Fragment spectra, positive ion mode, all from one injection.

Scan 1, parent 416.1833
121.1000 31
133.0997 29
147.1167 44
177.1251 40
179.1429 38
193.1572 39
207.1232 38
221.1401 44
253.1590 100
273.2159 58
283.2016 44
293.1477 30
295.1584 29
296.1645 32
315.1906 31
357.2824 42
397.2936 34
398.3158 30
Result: Small ions: 147.1167 C11H15+. Retention 6.8 min.

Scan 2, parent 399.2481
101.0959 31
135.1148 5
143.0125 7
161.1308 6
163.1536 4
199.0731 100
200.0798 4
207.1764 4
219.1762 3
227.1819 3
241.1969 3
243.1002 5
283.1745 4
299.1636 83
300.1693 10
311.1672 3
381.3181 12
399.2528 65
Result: Small ions: 101.0959 C6H13O+. Retention 6.8 min.

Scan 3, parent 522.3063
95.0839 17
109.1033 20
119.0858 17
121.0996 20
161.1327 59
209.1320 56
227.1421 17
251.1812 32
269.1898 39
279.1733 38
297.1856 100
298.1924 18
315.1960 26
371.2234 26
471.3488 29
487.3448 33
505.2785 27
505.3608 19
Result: Ion formula probably C28H44NO8+. Retention 6.9 min.
Fragment ions: m/z 119.0858 C9H11+; m/z 209.1320 C16H17+; m/z 227.1421 C16H19O+; m/z 269.1898 C19H25O+; m/z 279.1733 C20H23O+; m/z 298.1924 C20H26O2+•; m/z 371.2234 C26H29NO+•; m/z 505.2785 C28H41O8+ (NH3 lost)

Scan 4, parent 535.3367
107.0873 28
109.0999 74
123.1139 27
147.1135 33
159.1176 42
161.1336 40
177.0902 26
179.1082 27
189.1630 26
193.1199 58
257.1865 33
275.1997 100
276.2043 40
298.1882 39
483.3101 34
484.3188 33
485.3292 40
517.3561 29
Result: Ion formula probably C29H47N2O7+. This ion alone may not settle the call. Retention 6.9 min.

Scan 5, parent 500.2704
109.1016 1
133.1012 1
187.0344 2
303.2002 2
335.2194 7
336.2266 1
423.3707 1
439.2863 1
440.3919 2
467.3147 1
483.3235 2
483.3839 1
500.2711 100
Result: Small ions: 109.1016 C8H13+. Retention 6.9 min.

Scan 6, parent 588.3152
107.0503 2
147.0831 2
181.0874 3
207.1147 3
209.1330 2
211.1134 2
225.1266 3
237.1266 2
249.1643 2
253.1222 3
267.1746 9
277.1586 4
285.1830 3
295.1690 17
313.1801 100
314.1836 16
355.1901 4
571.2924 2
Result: Ion formula probably C32H46NO9+. Retention 6.9 min.
Fragment ions: m/z 267.1746 C19H23O+; m/z 277.1586 C20H21O+; m/z 295.1690 C20H23O2+; m/z 313.1801 C20H25O3+

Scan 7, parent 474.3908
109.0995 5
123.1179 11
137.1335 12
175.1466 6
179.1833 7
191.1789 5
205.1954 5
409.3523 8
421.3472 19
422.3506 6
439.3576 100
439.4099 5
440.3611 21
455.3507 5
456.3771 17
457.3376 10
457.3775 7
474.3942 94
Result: Ion C30H52NO3+, likely [M+NH4]+ of C30H48O3; structure open. This scan alone may not settle the call. Retention 7.0 min.
Fragment ions: m/z 175.1466 C13H19+; m/z 191.1789 C14H23+; m/z 439.3576 C30H47O2+ (H2O + NH3 lost); m/z 474.3942 precursor

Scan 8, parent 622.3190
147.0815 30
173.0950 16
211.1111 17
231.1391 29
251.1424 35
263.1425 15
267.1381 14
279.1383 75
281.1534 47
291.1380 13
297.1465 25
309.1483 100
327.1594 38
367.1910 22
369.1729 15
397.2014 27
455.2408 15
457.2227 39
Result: Ion formula probably C32H48NO11+. Retention 7.0 min.
Fragment ions: m/z 173.0950 C12H13O+; m/z 211.1111 C15H15O+; m/z 251.1424 C18H19O+; m/z 263.1425 C19H19O+; m/z 267.1381 C18H19O2+; m/z 279.1383 C19H19O2+; m/z 281.1534 C19H21O2+; m/z 291.1380 C20H19O2+; m/z 297.1465 C19H21O3+; m/z 309.1483 C20H21O3+; m/z 327.1594 C20H23O4+; m/z 369.1729 C15H29O10+; m/z 397.2014 C24H29O5+; m/z 455.2408 C27H35O6+ (C5H13NO5 lost)

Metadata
Organism or sample type: Euphorbia myrsinites
Instrument: Maxis II q-TOF
Preparation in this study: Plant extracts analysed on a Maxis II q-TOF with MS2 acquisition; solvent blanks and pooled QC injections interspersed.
Project: Various plant parts
